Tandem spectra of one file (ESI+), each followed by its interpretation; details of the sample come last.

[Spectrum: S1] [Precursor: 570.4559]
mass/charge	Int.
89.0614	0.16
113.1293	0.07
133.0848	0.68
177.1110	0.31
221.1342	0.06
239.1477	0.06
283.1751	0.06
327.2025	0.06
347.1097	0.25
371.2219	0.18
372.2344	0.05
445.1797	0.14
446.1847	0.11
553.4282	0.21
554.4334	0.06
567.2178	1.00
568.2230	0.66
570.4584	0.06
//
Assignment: Best ion formula, uncertain: C29H64NO9+. This scan alone may not settle the call. Much of the strong signal is not assigned to this ion. tR 7.4 min.

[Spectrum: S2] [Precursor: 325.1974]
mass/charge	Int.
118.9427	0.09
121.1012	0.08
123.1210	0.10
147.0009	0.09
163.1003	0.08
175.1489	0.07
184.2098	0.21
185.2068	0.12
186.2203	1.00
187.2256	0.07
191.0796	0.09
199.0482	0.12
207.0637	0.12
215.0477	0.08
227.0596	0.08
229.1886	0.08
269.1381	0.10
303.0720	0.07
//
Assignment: Best ion formula, uncertain: C16H30NaO5+. This ion alone may not settle the call. Much of the strong signal is not assigned to this ion. tR 7.7 min.

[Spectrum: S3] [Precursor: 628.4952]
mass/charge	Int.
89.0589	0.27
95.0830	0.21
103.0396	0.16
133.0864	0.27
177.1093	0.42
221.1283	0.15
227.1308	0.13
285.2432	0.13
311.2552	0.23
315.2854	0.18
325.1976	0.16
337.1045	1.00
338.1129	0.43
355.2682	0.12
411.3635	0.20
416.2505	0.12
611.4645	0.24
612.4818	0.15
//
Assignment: Small ions: 89.0589 C4H9O2+. Commonly read as 89.0589 (polyethylene glycol unit), though other structures fit. tR 7.7 min.

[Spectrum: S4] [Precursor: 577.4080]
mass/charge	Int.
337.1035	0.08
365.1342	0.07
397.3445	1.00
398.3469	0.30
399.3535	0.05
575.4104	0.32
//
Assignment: Best ion formula, uncertain: C34H57O7+. This scan alone may not settle the call. tR 8.0 min.
Assigned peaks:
  m/z 397.3445 C28H45O+ (loss of C6H12O6)
Candidates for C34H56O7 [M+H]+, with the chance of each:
  0.11 CC(C)C(C)CCC(C)C1CCC2C3CC=C4CC(OC5OC(CO)C(O)C(O)C5O)CCC4(C)C3C(=O)CC12C
  0.07 CC1CCC2(CC3CC4C5CCC6CC(OC7OC(CO)C(O)C(O)C7O)CCC6(C)C5CCC4(C)C3C2C)OC1
  0.82 other

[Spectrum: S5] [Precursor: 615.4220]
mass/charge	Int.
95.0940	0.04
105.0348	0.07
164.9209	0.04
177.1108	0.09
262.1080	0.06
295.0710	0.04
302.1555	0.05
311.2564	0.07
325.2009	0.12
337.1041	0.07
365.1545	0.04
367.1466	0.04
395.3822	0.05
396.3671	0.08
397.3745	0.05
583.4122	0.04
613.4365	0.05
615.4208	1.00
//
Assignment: Best ion formula, uncertain: C35H60NaO7+. This scan alone may not settle the call. tR 8.1 min.

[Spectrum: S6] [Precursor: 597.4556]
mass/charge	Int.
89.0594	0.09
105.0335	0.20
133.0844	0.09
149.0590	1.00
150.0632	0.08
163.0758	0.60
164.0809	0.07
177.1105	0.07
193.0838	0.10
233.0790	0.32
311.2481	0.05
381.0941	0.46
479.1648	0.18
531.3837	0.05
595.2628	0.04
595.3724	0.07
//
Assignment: Best ion formula, uncertain: C31H65O10+. This scan alone may not settle the call. tR 7.6 min.
Assigned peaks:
  m/z 89.0594 C4H9O2+
  m/z 105.0335 C7H5O+
  m/z 149.0590 C9H9O2+
  m/z 163.0758 C10H11O2+
Candidates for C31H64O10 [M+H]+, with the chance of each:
  0.09 CCCCCCCCCCCCCOCCOCCOCCOCCOCCOCCOCCOCCOCCO
  0.03 CC(C)CCCCCCCCCCOCCOCCOCCOCCOCCOCCOCCOCCOCCO
  0.88 other

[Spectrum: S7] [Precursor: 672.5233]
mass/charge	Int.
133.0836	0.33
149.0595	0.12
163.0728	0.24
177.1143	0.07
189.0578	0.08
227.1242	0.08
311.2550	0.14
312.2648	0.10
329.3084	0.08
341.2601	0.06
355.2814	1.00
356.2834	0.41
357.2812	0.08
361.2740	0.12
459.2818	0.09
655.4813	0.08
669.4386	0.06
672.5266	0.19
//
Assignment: Ion C34H74NO11+, likely [M+NH4]+ of C34H70O11; structure open. This scan alone may not settle the call. tR 7.7 min.
Assigned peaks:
  m/z 149.0595 C9H9O2+
  m/z 355.2814 C21H39O4+
  m/z 361.2740 C23H37O3+
  m/z 672.5266 C34H74NO11+ (precursor)
Candidates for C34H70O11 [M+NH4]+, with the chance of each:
  0.11 CCCCCCCCCCCCCCOCCOCCOCCOCCOCCOCCOCCOCCOCCOCCO
  0.05 CCCCCCCCOCCOCCOCCOCCOCCOCCOCCOCCOCCOCCOCCCCCC
  0.04 CCCCCCCOCCOCCOCCOCCOCCOCCOCCOCCOCCOCCOCCCCCCC
  0.03 CCCCCCCCCCCCOCCOCCOCCOCCOCCOCCOCCOCCOCCOCCOCC
  0.03 CCCCCCCCCCOCCOCCOCCOCCOCCOCCOCCOCCOCCOCCOCCCC
  0.74 other

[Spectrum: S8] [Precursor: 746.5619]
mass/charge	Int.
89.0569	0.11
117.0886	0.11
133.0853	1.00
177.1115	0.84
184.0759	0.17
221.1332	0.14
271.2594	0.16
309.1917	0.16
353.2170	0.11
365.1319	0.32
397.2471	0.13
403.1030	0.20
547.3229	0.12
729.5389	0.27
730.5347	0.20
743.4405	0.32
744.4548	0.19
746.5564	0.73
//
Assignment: Ion C37H80NO13+, likely [M+NH4]+ of C37H76O13; structure open. tR 7.3 min.

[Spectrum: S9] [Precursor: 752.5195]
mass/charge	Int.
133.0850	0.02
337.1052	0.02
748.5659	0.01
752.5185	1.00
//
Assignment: Best ion formula, uncertain: C42H75NO8P+. This scan alone may not settle the call. tR 7.5 min.

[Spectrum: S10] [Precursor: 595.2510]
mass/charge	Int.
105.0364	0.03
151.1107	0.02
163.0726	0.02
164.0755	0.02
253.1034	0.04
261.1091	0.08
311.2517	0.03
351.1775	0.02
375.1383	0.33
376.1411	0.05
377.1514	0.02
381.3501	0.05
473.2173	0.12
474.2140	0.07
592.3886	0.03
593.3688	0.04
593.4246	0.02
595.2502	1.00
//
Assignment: Best ion formula, uncertain: C31H40NaO10+. This scan alone may not settle the call. tR 7.9 min.

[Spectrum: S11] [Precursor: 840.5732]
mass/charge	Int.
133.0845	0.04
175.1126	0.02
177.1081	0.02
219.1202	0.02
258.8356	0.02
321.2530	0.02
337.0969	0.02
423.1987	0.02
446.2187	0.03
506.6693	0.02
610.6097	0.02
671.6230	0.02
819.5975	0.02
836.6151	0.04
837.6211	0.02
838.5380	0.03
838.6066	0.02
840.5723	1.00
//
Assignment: Best ion formula, uncertain: C46H83NO10P+. This scan alone may not settle the call. tR 7.6 min.

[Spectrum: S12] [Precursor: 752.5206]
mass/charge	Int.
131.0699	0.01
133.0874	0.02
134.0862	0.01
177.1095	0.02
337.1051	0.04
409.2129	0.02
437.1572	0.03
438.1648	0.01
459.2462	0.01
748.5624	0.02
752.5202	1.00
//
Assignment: Best ion formula, uncertain: C42H75NO8P+. This scan alone may not settle the call. tR 7.4 min.

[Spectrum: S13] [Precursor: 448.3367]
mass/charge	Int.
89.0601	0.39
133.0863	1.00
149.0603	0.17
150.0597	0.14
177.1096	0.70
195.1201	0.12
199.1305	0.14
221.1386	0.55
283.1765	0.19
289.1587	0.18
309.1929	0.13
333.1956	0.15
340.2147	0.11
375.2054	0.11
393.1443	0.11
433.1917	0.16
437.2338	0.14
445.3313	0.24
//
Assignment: Best ion formula, uncertain: C25H47NNaO4+. This ion alone may not settle the call. tR 7.4 min.

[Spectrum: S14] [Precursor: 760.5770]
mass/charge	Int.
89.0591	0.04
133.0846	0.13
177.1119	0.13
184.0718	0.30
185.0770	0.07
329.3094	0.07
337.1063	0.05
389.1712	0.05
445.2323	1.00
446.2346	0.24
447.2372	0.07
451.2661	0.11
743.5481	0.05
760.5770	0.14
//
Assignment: Best ion formula, uncertain: C38H82NO13+. tR 7.9 min.

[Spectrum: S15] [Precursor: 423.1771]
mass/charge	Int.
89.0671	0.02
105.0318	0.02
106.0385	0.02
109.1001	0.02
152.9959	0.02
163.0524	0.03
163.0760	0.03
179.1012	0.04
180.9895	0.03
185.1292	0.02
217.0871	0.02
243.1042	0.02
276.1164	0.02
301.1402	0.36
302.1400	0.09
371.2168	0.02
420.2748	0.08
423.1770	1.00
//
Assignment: Best ion formula, uncertain: C23H28NaO6+. tR 7.5 min.
Assigned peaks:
  m/z 109.1001 C8H13+
  m/z 301.1402 C16H22NaO4+ (loss of C7H6O2)
  m/z 423.1770 C23H28NaO6+ (precursor)

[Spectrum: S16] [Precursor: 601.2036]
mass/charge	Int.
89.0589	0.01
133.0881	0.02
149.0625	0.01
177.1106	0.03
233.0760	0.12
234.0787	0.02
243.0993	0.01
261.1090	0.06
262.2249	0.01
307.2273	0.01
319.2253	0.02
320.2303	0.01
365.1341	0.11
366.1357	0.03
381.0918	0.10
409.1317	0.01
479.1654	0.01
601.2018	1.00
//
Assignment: Best ion formula, uncertain: C32H34NaO10+. This scan alone may not settle the call. tR 7.4 min.
Assigned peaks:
  m/z 89.0589 C4H9O2+
  m/z 177.1106 C8H17O4+
  m/z 243.0993 C13H16NaO3+
  m/z 261.1090 C13H18NaO4+
  m/z 365.1341 C20H22NaO5+
  m/z 381.0918 C19H18NaO7+
  m/z 479.1654 C25H28NaO8+ (loss of C7H6O2)
  m/z 601.2018 C32H34NaO10+ (precursor)

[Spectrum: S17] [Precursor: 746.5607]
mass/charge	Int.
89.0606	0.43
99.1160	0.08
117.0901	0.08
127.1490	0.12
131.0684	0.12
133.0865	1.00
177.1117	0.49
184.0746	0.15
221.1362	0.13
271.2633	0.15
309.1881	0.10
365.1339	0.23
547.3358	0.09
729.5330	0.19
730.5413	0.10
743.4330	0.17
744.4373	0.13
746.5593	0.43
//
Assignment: Ion C37H80NO13+, likely [M+NH4]+ of C37H76O13; structure open. tR 7.3 min.
Assigned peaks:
  m/z 99.1160 C7H15+
  m/z 117.0901 C6H13O2+
  m/z 133.0865 C6H13O3+
  m/z 177.1117 C8H17O4+
  m/z 184.0746 C12H10NO+
  m/z 271.2633 C17H35O2+
  m/z 729.5330 C37H77O13+ (loss of NH3)
  m/z 746.5593 C37H80NO13+ (precursor)
Candidates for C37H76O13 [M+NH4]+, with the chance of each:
  0.29 CCCCCCCCCCCCCOCCOCCOCCOCCOCCOCCOCCOCCOCCOCCOCCOCCO
  0.03 CC(C)CCCCCCCCCCOCCOCCOCCOCCOCCOCCOCCOCCOCCOCCOCCOCCO
  0.68 other

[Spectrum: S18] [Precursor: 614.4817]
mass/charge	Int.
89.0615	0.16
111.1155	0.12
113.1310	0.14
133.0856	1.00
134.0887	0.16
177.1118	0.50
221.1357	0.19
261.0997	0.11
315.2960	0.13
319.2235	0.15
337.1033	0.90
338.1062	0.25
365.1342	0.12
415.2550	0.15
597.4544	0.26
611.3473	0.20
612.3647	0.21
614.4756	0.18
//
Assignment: Ion formula C31H68NO10+; adduct and structure open. This scan alone may not settle the call. tR 7.4 min.

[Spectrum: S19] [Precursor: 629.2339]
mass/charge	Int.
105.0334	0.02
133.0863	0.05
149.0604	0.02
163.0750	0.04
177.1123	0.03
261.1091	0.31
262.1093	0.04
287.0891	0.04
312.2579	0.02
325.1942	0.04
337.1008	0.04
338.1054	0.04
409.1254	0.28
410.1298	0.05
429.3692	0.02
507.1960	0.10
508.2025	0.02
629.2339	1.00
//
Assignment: Best ion formula, uncertain: C34H38NaO10+. tR 8.0 min.
Assigned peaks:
  m/z 105.0334 C7H5O+
  m/z 163.0750 C10H11O2+
  m/z 261.1091 C13H18NaO4+
  m/z 325.1942 C25H25+
  m/z 507.1960 C27H32NaO8+ (loss of C7H6O2)
  m/z 629.2339 C34H38NaO10+ (precursor)

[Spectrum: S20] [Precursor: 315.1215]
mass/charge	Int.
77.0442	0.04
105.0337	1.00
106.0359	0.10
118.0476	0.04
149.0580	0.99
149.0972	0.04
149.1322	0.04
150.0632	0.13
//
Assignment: Ion formula C18H19O5+; adduct and structure open. This scan alone may not settle the call. Much of the strong signal is not assigned to this ion. tR 7.6 min.

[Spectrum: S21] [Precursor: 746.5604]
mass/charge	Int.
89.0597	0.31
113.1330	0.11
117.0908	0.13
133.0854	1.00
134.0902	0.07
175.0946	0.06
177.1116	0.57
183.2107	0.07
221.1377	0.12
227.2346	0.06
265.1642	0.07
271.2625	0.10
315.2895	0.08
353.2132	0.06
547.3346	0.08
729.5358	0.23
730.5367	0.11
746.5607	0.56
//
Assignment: Best ion formula, uncertain: C37H80NO13+. tR 7.4 min.
Assigned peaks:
  m/z 89.0597 C4H9O2+
  m/z 113.1330 C8H17+
  m/z 117.0908 C6H13O2+
  m/z 133.0854 C6H13O3+
  m/z 177.1116 C8H17O4+
  m/z 183.2107 C13H27+
  m/z 221.1377 C10H21O5+
  m/z 265.1642 C12H25O6+
  m/z 271.2625 C17H35O2+
  m/z 315.2895 C19H39O3+
  m/z 729.5358 C37H77O13+ (loss of NH3)
  m/z 746.5607 C37H80NO13+ (precursor)
Candidates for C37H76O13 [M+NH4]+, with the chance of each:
  0.28 CCCCCCCCCCCCCOCCOCCOCCOCCOCCOCCOCCOCCOCCOCCOCCOCCO
  0.04 CC(C)CCCCCCCCCCOCCOCCOCCOCCOCCOCCOCCOCCOCCOCCOCCOCCO
  0.03 CCCCCCC(CCCCC)COCCOCCOCCOCCOCCOCCOCCOCCOCCOCCOCCOCCO
  0.65 other

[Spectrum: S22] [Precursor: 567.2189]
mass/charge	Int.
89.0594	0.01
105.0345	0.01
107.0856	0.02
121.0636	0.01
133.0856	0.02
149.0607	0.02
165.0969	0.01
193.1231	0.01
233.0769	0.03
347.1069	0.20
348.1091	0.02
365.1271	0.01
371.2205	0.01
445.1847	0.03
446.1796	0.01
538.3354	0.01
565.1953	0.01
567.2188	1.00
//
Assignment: Best ion formula, uncertain: C29H36NaO10+. This scan alone may not settle the call. tR 7.3 min.

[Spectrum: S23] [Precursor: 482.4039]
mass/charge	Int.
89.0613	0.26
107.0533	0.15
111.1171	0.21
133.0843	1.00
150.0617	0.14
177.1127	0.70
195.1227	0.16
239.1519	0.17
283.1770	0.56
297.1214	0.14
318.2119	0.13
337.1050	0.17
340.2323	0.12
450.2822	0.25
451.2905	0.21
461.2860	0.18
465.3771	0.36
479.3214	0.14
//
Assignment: Ion formula C25H56NO7+; adduct and structure open. This scan alone may not settle the call. Much of the strong signal is not assigned to this ion. tR 7.5 min.

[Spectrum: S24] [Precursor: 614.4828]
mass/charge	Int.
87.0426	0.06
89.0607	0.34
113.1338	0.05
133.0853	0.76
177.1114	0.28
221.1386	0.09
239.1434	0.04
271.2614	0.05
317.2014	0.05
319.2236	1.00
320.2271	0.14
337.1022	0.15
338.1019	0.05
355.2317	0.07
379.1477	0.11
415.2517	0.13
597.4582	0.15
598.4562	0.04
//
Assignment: Ion C31H68NO10+, likely [M+NH4]+ of C31H64O10; structure open. tR 7.4 min.

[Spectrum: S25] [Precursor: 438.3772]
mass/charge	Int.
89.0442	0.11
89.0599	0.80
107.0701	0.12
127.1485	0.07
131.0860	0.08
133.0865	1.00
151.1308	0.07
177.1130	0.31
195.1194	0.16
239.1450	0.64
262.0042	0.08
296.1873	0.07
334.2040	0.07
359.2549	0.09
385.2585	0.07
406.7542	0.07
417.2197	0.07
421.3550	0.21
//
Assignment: Best ion formula, uncertain: C23H52NO6+. tR 7.6 min.
Assigned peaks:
  m/z 107.0701 C4H11O3+
  m/z 127.1485 C9H19+
  m/z 131.0860 C10H11+
Candidates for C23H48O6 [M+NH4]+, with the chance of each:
  0.10 2-[2-[2-[2-(2-tridecoxyethoxy)ethoxy]ethoxy]ethoxy]ethanol, CCCCCCCCCCCCCOCCOCCOCCOCCOCCO
  0.90 other

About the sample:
Sample origin: Homo sapiens
Instrument: maXis
Study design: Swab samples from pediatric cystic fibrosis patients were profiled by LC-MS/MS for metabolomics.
Clinical group: pediatric cystic fibrosis
Method: maXis LC-MS/MS
Title: Pediatric CF samples
